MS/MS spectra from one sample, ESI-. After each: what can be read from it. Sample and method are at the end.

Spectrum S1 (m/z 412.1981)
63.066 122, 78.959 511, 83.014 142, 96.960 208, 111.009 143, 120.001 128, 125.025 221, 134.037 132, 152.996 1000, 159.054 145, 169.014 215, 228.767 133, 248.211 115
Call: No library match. No formula scored well. Fragments with one fitting formula: 125.025 C6H5O3-, 111.009 C5H3O3-, 83.014 C4H3O2-. Energy setting: 27.5.

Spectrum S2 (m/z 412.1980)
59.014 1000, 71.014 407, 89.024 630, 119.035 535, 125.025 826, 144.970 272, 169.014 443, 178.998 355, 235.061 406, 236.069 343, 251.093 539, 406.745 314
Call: Tentative composition C20H30NO8-. Estimated probability 0.79. Energy setting: 27.5.
Peaks:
251.093 C13H15O5-
236.069 C12H12O5-•
235.061 C12H11O5-
169.014 C7H5O5-
125.025 C6H5O3-
119.035 C4H7O4-
89.024 C3H5O3-
71.014 C3H3O2-
59.014 C2H3O2-

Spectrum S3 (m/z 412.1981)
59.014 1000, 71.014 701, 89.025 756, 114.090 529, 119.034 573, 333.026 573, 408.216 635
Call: Tentative composition C20H30NO8-. Estimated probability 0.86. Energy setting: 27.5.
Peaks:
119.034 C4H7O4-
89.025 C3H5O3-
71.014 C3H3O2-
59.014 C2H3O2-

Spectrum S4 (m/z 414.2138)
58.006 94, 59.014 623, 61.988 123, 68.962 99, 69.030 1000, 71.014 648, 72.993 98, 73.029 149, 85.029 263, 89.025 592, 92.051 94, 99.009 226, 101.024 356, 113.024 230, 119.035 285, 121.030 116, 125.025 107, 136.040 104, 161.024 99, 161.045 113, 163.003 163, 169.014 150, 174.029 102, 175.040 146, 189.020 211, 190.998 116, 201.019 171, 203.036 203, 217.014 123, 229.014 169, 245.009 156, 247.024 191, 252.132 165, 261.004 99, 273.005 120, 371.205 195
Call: Tentative composition C20H32NO8-. Estimated probability 0.68. Energy setting: 27.5.
Peaks:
203.036 C11H7O4-
175.040 C10H7O3-
169.014 C7H5O5-
161.045 C6H9O5-
136.040 C7H6NO2-
125.025 C6H5O3-
121.030 C7H5O2-
119.035 C4H7O4-
113.024 C5H5O3-
101.024 C4H5O3-
99.009 C4H3O3-
92.051 C6H6N-
89.025 C3H5O3-
85.029 C4H5O2-
73.029 C3H5O2-
72.993 C2HO3-
71.014 C3H3O2-
59.014 C2H3O2-

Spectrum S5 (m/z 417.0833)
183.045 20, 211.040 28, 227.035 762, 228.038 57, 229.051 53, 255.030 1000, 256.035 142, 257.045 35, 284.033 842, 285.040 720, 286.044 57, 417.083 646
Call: Likely Juglanin, O=c1c(OC2OC(CO)C(O)C2O)c(-c2ccc(O)cc2)oc2cc(O)cc(O)c12 or a close isomer (C20H18O10, [M-H]-). Likely class: Flavonoids. Estimated probability 0.85. Energy setting: 27.5.
Peaks:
417.083 C20H17O10- (precursor)
285.040 C15H9O6-
284.033 C15H8O6-•
229.051 C13H9O4-
227.035 C13H7O4-
Chance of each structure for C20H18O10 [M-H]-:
Juglanin, O=c1c(OC2OC(CO)C(O)C2O)c(-c2ccc(O)cc2)oc2cc(O)cc(O)c12 (0.20)
Kaempferol-3-O-arabinoside, O=c1c(OC2OCC(O)C(O)C2O)c(-c2ccc(O)cc2)oc2cc(O)cc(O)c12 (0.14)
something else (0.66)

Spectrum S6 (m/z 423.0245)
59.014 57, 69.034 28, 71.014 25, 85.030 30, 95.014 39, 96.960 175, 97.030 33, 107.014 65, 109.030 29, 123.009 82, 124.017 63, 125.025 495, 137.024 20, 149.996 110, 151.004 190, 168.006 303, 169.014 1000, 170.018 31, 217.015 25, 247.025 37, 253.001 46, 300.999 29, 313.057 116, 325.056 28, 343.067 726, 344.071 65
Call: Tentative composition C14H15O13S-. Estimated probability 0.59. Energy setting: 27.5.
Peaks:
343.067 C14H15O10-
313.057 C13H13O9-
169.014 C7H5O5-
168.006 C7H4O5-•
125.025 C6H5O3-
96.960 HO4S-
59.014 C2H3O2-

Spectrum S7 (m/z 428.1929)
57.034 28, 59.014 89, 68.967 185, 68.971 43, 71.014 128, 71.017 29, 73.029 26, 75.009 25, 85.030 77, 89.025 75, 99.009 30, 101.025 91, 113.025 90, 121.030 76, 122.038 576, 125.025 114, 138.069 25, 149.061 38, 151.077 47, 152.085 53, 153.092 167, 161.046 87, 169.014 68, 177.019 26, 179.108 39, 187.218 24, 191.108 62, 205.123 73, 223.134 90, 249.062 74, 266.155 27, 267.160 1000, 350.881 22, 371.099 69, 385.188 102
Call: Tentative composition C20H30NO9-. Estimated probability 0.55. Energy setting: 27.5.
Peaks:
385.188 C19H29O8-
267.160 C15H23O4-
249.062 C9H13O8-
223.134 C13H19O3-
205.123 C13H17O2-
191.108 C12H15O2-
169.014 C7H5O5-
161.046 C6H9O5-
153.092 C9H13O2-
151.077 C9H11O2-
125.025 C6H5O3-
122.038 C7H6O2-•
121.030 C7H5O2-
113.025 C5H5O3-
101.025 C4H5O3-
89.025 C3H5O3-
85.030 C4H5O2-
71.014 C3H3O2-
59.014 C2H3O2-

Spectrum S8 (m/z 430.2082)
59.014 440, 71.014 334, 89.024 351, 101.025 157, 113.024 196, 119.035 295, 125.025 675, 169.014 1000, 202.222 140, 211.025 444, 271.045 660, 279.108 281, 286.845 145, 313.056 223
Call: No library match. No formula scored well. Fragments with one fitting formula: 125.025 C6H5O3-, 113.024 C5H5O3-, 101.025 C4H5O3-, 89.024 C3H5O3-, 71.014 C3H3O2-, 59.014 C2H3O2-. Often a marker: 113.024 (hexuronic acid or hexose fragment), 89.024 (lactate); isomers are possible. Energy setting: 27.5.

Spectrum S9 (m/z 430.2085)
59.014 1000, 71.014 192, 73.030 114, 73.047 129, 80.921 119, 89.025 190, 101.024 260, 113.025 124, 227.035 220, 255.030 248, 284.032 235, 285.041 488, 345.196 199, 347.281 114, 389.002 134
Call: Tentative composition C20H32NO9-. Estimated probability 0.80. Energy setting: 27.5.
Peaks:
227.035 C13H7O4-
113.025 C5H5O3-
101.024 C4H5O3-
89.025 C3H5O3-
73.030 C3H5O2-
71.014 C3H3O2-
59.014 C2H3O2-

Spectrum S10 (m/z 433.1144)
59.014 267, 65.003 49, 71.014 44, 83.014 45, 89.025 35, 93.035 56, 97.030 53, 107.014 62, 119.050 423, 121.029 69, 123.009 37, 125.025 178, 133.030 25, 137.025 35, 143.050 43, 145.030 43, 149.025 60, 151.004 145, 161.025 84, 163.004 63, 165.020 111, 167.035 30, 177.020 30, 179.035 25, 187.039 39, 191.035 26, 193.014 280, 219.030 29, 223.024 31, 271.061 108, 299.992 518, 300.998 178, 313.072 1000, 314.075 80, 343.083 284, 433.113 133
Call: Likely 8-C-Glucosylnaringenin, O=C1CC(c2ccc(O)cc2)Oc2c1c(O)cc(O)c2C1OC(CO)C(O)C(O)C1O or a close isomer (C21H22O10, [M-H]-). Estimated probability 0.84. Energy setting: 27.5.
Peaks:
433.113 C21H21O10- (precursor)
343.083 C18H15O7-
313.072 C17H13O6-
271.061 C15H11O5-
193.014 C9H5O5-
165.020 C8H5O4-
161.025 C9H5O3-
149.025 C8H5O3-
145.030 C9H5O2-
143.050 C10H7O-
125.025 C6H5O3-
121.029 C7H5O2-
119.050 C8H7O-
97.030 C5H5O2-
93.035 C6H5O-
83.014 C4H3O2-
71.014 C3H3O2-
65.003 C4HO-
59.014 C2H3O2-
Chance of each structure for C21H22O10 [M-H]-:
Hemiphloin, O=C1CC(c2ccc(O)cc2)Oc2cc(O)c(C3OC(CO)C(O)C(O)C3O)c(O)c21 (0.17)
8-C-Glucosylnaringenin, O=C1CC(c2ccc(O)cc2)Oc2c1c(O)cc(O)c2C1OC(CO)C(O)C(O)C1O (0.13)
something else (0.70)

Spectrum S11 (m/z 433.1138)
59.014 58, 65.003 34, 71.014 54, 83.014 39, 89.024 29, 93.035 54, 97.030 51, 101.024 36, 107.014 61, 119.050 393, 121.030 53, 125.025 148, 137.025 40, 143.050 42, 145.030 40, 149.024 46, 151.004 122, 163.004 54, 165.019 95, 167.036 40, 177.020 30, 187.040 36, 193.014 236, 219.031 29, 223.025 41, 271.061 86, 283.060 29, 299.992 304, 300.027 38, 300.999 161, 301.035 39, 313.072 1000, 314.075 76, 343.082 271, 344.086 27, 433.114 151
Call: Likely 8-C-Glucosylnaringenin, O=C1CC(c2ccc(O)cc2)Oc2c1c(O)cc(O)c2C1OC(CO)C(O)C(O)C1O or a close isomer (C21H22O10, [M-H]-). Estimated probability 0.84. Energy setting: 27.5.
Peaks:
433.114 C21H21O10- (precursor)
343.082 C18H15O7-
313.072 C17H13O6-
271.061 C15H11O5-
223.025 C10H7O6-
193.014 C9H5O5-
167.036 C8H7O4-
165.019 C8H5O4-
149.024 C8H5O3-
145.030 C9H5O2-
143.050 C10H7O-
137.025 C7H5O3-
125.025 C6H5O3-
121.030 C7H5O2-
119.050 C8H7O-
97.030 C5H5O2-
93.035 C6H5O-
71.014 C3H3O2-
59.014 C2H3O2-
Chance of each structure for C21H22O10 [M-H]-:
Hemiphloin, O=C1CC(c2ccc(O)cc2)Oc2cc(O)c(C3OC(CO)C(O)C(O)C3O)c(O)c21 (0.17)
8-C-Glucosylnaringenin, O=C1CC(c2ccc(O)cc2)Oc2c1c(O)cc(O)c2C1OC(CO)C(O)C(O)C1O (0.13)
something else (0.70)

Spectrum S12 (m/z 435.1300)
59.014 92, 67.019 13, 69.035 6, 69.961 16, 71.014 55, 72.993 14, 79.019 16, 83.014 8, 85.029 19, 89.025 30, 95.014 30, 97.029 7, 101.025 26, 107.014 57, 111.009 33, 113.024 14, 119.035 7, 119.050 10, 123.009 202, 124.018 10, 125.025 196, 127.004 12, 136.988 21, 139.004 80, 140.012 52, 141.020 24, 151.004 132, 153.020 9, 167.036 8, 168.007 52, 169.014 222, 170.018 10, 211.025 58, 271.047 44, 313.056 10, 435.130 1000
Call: Likely Phenethyl 6-galloylglucoside, O=C(OCC1OC(OCCc2ccccc2)C(O)C(O)C1O)c1cc(O)c(O)c(O)c1 or a close isomer (C21H24O10, [M-H]-). Estimated probability 0.75. Energy setting: 27.5.
Peaks:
435.130 C21H23O10- (precursor)
271.047 C11H11O8-
211.025 C9H7O6-
169.014 C7H5O5-
168.007 C7H4O5-•
153.020 C7H5O4-
141.020 C6H5O4-
140.012 C6H4O4-•
127.004 C5H3O4-
125.025 C6H5O3-
119.050 C8H7O-
113.024 C5H5O3-
111.009 C5H3O3-
101.025 C4H5O3-
95.014 C5H3O2-
89.025 C3H5O3-
85.029 C4H5O2-
79.019 C5H3O-
72.993 C2HO3-
71.014 C3H3O2-
67.019 C4H3O-
59.014 C2H3O2-
Chance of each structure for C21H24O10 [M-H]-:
Phenethyl 6-galloylglucoside, O=C(OCC1OC(OCCc2ccccc2)C(O)C(O)C1O)c1cc(O)c(O)c(O)c1 (0.75)
something else (0.25)

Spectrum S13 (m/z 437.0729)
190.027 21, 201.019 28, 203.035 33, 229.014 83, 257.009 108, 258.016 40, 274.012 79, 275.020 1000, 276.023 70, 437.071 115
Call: Tentatively O=c1c2cc(O)c(O)cc2oc2c(OC3OC(CO)C(O)C(O)C3O)c(O)cc(O)c12 or a related isomer (C19H18O12, [M-H]-). Estimated probability 0.50. Energy setting: 27.5.
Peaks:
437.071 C19H17O12- (precursor)
275.020 C13H7O7-

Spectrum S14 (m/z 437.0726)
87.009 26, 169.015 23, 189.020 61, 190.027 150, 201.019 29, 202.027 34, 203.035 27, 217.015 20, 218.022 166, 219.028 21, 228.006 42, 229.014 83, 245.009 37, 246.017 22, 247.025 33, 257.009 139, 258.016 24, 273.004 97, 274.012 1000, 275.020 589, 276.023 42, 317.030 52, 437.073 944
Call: Tentatively O=c1c2cc(O)c(O)cc2oc2cc(O)c(OC3OC(CO)C(O)C(O)C3O)c(O)c12 or a related isomer (C19H18O12, [M-H]-). Estimated probability 0.51. Energy setting: 27.5.
Peaks:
437.073 C19H17O12- (precursor)
317.030 C15H9O8-
275.020 C13H7O7-
218.022 C11H6O5-•
190.027 C10H6O4-•

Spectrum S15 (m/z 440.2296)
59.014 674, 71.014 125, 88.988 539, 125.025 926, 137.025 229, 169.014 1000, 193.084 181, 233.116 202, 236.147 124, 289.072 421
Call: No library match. No formula scored well. Fragments with one fitting formula: 125.025 C6H5O3-, 71.014 C3H3O2-, 59.014 C2H3O2-. Energy setting: 27.5.

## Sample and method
Organism listed for the study: Persicaria chinensis
Mass spectrometer: Q Exactive
Project: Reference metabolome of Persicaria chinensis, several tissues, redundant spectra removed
